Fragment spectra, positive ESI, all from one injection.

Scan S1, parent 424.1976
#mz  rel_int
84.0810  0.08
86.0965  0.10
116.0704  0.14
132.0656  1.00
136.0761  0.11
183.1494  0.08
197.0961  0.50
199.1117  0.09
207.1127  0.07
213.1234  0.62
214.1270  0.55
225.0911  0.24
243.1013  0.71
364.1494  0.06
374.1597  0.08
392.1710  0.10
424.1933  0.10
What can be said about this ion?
Neutral losses: CH4O to 392.1710. Fragments with one fitting formula: 136.0761 C8H10NO+, 132.0656 C5H10NO3+, 116.0704 C5H10NO2+, 86.0965 C5H12N+, 84.0810 C5H10N+. Retention time: 153 s.

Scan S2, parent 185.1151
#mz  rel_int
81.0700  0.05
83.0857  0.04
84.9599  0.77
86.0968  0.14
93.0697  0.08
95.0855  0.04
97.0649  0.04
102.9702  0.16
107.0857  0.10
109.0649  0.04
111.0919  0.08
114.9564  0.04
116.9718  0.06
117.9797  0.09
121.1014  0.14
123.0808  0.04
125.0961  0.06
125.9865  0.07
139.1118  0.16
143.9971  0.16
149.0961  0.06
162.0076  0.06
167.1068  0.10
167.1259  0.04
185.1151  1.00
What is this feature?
Fragments with one fitting formula: 111.0919 C6H11N2+, 93.0697 C7H9+. Retention time: 154 s.

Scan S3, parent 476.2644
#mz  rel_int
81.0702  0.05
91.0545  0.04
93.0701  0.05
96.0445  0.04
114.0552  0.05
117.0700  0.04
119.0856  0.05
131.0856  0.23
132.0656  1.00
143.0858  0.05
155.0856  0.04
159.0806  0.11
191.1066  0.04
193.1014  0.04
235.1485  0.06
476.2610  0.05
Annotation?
Tentative composition C26H38NO7+. Retention time: 150 s.
Peaks:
  m/z 81.0702 C6H9+
  m/z 91.0545 C7H7+
  m/z 93.0701 C7H9+
  m/z 96.0445 C5H6NO+
  m/z 114.0552 C5H8NO2+
  m/z 117.0700 C9H9+
  m/z 119.0856 C9H11+
  m/z 131.0856 C10H11+
  m/z 132.0656 C5H10NO3+
  m/z 143.0858 C11H11+
  m/z 155.0856 C12H11+
  m/z 159.0806 C11H11O+
  m/z 191.1066 C12H15O2+
  m/z 193.1014 C15H13+
  m/z 235.1485 C18H19+
  m/z 476.2610 C26H38NO7+ (precursor)

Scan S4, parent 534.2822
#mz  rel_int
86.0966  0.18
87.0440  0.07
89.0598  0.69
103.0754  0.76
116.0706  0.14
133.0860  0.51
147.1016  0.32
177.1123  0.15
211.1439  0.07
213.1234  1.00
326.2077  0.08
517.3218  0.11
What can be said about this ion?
Formula candidates: C27H40N3O8+ 0.09. Fragments with one fitting formula: 116.0706 C5H10NO2+, 89.0598 C4H9O2+, 87.0440 C4H7O2+, 86.0966 C5H12N+. Retention time: 154 s.

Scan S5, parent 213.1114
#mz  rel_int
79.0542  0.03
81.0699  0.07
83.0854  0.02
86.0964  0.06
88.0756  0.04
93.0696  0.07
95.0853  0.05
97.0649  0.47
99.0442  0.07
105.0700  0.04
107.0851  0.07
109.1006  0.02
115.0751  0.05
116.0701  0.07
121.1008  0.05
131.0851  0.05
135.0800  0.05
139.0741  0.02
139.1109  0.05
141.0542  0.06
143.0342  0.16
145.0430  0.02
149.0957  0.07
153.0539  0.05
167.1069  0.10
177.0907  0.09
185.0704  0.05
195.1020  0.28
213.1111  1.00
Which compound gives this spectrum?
Neutral losses: H2O to 195.1020, 2 H2O to 177.0907, CH2O2 to 167.1069, CH2O2 + H2O to 149.0957. Fragments with one fitting formula: 121.1008 C9H13+, 109.1006 C8H13+, 107.0851 C8H11+, 105.0700 C8H9+, 95.0853 C7H11+, 93.0696 C7H9+, 88.0756 C4H10NO+, 81.0699 C6H9+, 79.0542 C6H7+. Retention time: 156 s.

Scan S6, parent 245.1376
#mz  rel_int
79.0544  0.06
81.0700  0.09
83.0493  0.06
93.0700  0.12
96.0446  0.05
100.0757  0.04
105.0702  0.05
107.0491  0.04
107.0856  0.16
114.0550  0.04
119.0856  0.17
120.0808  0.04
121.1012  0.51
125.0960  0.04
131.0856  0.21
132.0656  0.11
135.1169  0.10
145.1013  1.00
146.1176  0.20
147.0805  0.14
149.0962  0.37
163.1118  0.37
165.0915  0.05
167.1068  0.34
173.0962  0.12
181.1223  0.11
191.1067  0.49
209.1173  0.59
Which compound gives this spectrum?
Ion C12H21O5+, likely [M+H]+ of C12H20O5; structure open. Retention time: 152 s.
Peaks:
  m/z 79.0544 C6H7+
  m/z 81.0700 C6H9+
  m/z 83.0493 C5H7O+
  m/z 93.0700 C7H9+
  m/z 105.0702 C8H9+
  m/z 107.0491 C7H7O+
  m/z 107.0856 C8H11+
  m/z 119.0856 C9H11+
  m/z 121.1012 C9H13+
  m/z 125.0960 C8H13O+
  m/z 131.0856 C10H11+
  m/z 135.1169 C10H15+
  m/z 145.1013 C11H13+
  m/z 147.0805 C10H11O+ loss of C2H10O4
  m/z 149.0962 C10H13O+ loss of C2H8O4
  m/z 163.1118 C11H15O+ loss of CH6O4
  m/z 165.0915 C10H13O2+ loss of C2H8O3
  m/z 167.1068 C10H15O2+ loss of C2H6O3
  m/z 173.0962 C12H13O+ loss of H8O4
  m/z 181.1223 C11H17O2+ loss of CH2O2 + H2O
  m/z 191.1067 C12H15O2+ loss of 3 H2O
  m/z 209.1173 C12H17O3+ loss of 2 H2O

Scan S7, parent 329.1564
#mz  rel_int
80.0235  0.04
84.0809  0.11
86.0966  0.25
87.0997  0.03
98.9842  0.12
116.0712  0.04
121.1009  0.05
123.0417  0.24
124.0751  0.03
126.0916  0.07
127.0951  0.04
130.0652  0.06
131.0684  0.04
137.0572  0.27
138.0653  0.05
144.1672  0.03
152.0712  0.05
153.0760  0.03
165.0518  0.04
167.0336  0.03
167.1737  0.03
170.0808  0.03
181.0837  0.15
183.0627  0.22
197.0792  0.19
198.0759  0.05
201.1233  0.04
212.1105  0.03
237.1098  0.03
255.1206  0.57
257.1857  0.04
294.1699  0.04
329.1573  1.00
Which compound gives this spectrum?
Fragments with one fitting formula: 126.0916 C7H12NO+, 121.1009 C9H13+, 116.0712 C5H10NO2+, 86.0966 C5H12N+, 84.0809 C5H10N+, 80.0235 C3H2N3+. Retention time: 155 s.

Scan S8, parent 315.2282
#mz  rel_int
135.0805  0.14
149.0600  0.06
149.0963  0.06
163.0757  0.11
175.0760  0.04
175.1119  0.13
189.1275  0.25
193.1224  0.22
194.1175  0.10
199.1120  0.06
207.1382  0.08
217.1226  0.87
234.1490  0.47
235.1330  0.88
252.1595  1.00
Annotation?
Formula candidates: C16H31N2O4+ 0.42. Retention time: 158 s.

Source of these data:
Sample origin: Amycolatopsis
MS platform: Q-Exactive
Study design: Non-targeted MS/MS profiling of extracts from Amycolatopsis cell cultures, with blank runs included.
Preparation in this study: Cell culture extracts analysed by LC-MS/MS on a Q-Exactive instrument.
Method: Q-Exactive LC-MS/MS
Material: cell culture extract
Data set: Amycolatopsis Extracts
Keywords: Amycolatopsis, LC-MS/MS, extracts
Accession: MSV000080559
